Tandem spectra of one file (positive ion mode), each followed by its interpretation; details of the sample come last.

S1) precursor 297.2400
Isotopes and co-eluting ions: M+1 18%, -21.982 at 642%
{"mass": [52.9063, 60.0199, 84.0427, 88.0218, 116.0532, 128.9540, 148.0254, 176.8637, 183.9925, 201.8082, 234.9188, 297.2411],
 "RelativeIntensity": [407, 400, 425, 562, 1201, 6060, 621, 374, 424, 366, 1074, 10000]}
The ion is C16H34NaO3+. This ion alone may not settle the call. It comes off at 7.5 min. Collision energy 35.

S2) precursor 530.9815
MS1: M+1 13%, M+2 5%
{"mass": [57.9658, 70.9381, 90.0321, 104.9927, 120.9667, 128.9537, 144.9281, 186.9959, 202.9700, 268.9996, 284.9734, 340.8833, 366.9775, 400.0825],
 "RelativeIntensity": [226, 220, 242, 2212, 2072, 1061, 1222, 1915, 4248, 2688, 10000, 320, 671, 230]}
Likely inorganic or metal-containing ion. It comes off at 7.5 min. Collision energy 35.

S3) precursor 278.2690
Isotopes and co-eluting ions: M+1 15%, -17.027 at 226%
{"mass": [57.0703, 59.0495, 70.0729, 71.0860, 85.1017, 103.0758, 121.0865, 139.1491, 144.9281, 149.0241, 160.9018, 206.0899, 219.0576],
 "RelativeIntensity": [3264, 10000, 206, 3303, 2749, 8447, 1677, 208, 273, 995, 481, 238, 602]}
[M+NH4]+ of C15H32O3; a weak lead is 1-[2-(2-methoxyethoxy)ethoxy]decane, CCCCCCCCCCOCCOCCOC or something close to it. Likely class: Organooxygen compounds. It comes off at 7.5 min. Collision energy 35.
Assigned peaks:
- 121.0865 C5H13O3+
- 103.0758 C5H11O2+
- 85.1017 C6H13+
- 71.0860 C5H11+
- 59.0495 C3H7O+
- 57.0703 C4H9+
Structure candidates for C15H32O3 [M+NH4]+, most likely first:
- 1-[2-(2-methoxyethoxy)ethoxy]decane, CCCCCCCCCCOCCOCCOC (0.52)
- 2-(1-decoxypropan-2-yloxy)ethanol, CCCCCCCCCCOCC(C)OCCO (0.04)
- other (0.44)

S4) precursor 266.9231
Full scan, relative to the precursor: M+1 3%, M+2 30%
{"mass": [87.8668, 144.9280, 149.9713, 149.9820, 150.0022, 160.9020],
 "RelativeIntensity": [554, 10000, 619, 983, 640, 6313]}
Likely inorganic or metal-containing ion. It comes off at 7.5 min. Collision energy 35.

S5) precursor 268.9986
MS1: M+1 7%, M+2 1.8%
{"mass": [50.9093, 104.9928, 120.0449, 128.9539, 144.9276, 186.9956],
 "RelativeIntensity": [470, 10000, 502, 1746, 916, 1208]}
Likely salt cluster ion: C6H9O6Na4+. It comes off at 7.5 min. Collision energy 35.

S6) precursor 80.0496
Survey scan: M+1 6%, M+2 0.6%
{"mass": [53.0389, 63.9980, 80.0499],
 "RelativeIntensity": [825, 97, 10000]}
The ion is C5H6N+. It comes off at 7.5 min. Collision energy 35.
Assigned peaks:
- 80.0499 C5H6N+ (precursor)
- 53.0389 C4H5+

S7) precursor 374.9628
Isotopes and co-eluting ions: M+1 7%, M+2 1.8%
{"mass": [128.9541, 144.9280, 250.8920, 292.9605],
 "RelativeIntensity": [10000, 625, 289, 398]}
Likely inorganic or metal-containing ion. A better scan would help confirm this. It comes off at 7.5 min. Collision energy 35.

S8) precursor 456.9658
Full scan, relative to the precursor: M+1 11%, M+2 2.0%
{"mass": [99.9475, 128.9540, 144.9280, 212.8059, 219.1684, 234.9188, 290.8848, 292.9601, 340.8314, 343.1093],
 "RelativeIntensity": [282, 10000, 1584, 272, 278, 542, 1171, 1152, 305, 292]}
Likely inorganic or metal-containing ion. It comes off at 7.5 min. Collision energy 35.

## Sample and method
Organism: Vibrio cholerae
Instrument: Thermo Fusion Orbitrap
Genotype: wild type
Method: hilic pos
Material: bacterial cells
Strain: N16961 background
Sample metadata: sample source: Bacterial origin
Title: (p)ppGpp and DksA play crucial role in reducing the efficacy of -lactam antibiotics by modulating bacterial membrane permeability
